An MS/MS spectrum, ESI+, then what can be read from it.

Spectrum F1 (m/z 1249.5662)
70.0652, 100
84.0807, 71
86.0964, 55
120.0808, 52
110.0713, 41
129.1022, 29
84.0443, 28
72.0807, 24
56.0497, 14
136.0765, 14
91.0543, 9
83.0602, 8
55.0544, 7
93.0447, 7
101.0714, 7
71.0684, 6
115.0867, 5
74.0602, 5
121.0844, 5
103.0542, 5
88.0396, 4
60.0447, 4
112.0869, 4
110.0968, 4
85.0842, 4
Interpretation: Low-mass fragments fit 129.1022 C6H13N2O+, 120.0808 C8H10N+, 115.0867 C5H11N2O+, 110.0713 C5H8N3+, 101.0714 C4H9N2O+, 93.0447 C5H5N2+, 91.0543 C7H7+, 86.0964 C5H12N+, 84.0807 C5H10N+, 84.0443 C4H6NO+, 83.0602 C4H7N2+, 72.0807 C4H10N+, 70.0652 C4H8N+, 56.0497 C3H6N+, 55.0544 C4H7+. Commonly read as 120.0808 (phenylalanine immonium), 110.0713 (histidine immonium), 86.0964 (leucine or isoleucine immonium), though other structures fit. No formula scored well. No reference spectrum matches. Retention time: 4.9 min.

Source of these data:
Sample origin: Mus musculus
Mass spectrometer: Q Exactive
Material: ileum
Extract: 70% methanol
Title: BAAT knockout mouse metabolome
